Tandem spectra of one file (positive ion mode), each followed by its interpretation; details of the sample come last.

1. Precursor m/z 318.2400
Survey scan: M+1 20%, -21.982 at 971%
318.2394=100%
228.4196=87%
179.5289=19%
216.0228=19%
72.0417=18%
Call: Ion formula C18H33NNaO2+; adduct and structure open. This ion alone may not settle the call. Much of the strong signal is not assigned to this ion. Retention 0.7 min. Energy setting: 50.

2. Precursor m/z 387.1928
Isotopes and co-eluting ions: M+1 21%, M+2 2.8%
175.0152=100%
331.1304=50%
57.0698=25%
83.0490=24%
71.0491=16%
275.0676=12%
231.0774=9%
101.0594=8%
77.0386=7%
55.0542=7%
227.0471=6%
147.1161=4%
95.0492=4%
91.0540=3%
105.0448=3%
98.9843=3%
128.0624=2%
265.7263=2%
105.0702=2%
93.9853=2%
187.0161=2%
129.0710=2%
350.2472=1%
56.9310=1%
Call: Best ion formula, uncertain: C21H27N2O5+. Retention 0.8 min. Energy setting: 50.

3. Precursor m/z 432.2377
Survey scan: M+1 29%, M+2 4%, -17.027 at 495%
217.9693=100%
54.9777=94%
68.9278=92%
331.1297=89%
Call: Best ion formula, uncertain: C24H34NO6+. This scan alone may not settle the call. Much of the strong signal is not assigned to this ion. Retention 0.8 min. Energy setting: 50.

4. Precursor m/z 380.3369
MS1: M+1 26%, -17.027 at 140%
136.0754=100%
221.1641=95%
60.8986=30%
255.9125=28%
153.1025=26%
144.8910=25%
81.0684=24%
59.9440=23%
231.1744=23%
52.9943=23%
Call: Ion formula C20H46NO5+; adduct and structure open. This scan alone may not settle the call. Retention 0.8 min. Energy setting: 50.

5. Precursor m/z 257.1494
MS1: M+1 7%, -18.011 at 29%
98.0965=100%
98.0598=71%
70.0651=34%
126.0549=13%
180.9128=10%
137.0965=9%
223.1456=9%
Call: Ion C12H21N2O4+, likely [M+H]+ of C12H20N2O4; structure open. Likely class: Carboxylic acids and derivatives. Retention 0.8 min. Energy setting: 50.
Assigned peaks: 137.0965 = C9H13O+; 126.0549 = C6H8NO2+; 98.0965 = C6H12N+; 98.0598 = C5H8NO+; 70.0651 = C4H8N+
Ranked candidates for C12H20N2O4 [M+H]+: CCC(C)C(NC(=O)CN1CCCC1=O)C(=O)O: 0.10; CC(C)CC(NC(=O)C1CCCN1C=O)C(=O)O (in silico): 0.06; CCC(C)C(NC(=O)C1CCCN1C=O)C(=O)O (in silico): 0.05; CC(C)CC(NC(=O)CN1CCCC1=O)C(=O)O: 0.03; other: 0.76

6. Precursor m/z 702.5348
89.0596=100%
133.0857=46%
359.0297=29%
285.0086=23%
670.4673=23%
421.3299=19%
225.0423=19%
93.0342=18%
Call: Reads as siloxane background ion. This scan alone may not settle the call. The spectrum may be mixed. Retention 0.8 min. Energy setting: 50.

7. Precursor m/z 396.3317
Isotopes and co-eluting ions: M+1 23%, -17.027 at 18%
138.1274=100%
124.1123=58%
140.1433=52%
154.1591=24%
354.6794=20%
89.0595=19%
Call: Best ion formula, uncertain: C20H46NO6+. This scan alone may not settle the call. Retention 0.8 min. Energy setting: 50.
Assigned peaks: 154.1591 = C10H20N+; 89.0595 = C4H9O2+

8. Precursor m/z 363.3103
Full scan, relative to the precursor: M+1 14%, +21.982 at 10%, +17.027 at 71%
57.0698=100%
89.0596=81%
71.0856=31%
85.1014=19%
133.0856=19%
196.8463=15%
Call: [M+H]+ of C20H42O5; probably 3,6,9,12-Tetraoxatetracosan-1-ol, CCCCCCCCCCCCOCCOCCOCCOCCO or a near isomer. Likely class: Organooxygen compounds. Retention 0.8 min. Energy setting: 50.
Assigned peaks: 85.1014 = C6H13+; 71.0856 = C5H11+; 57.0698 = C4H9+
Ranked candidates for C20H42O5 [M+H]+: 3,6,9,12-Tetraoxatetracosan-1-ol, CCCCCCCCCCCCOCCOCCOCCOCCO: 0.89; other: 0.11

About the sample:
Species: Escherichia coli
Mass spectrometer: Thermo Orbitrap Exploris 240
Time: 2 h
Strain: clinical isolate
Material: culture supernatant
Treatment: untreated growth control
Sample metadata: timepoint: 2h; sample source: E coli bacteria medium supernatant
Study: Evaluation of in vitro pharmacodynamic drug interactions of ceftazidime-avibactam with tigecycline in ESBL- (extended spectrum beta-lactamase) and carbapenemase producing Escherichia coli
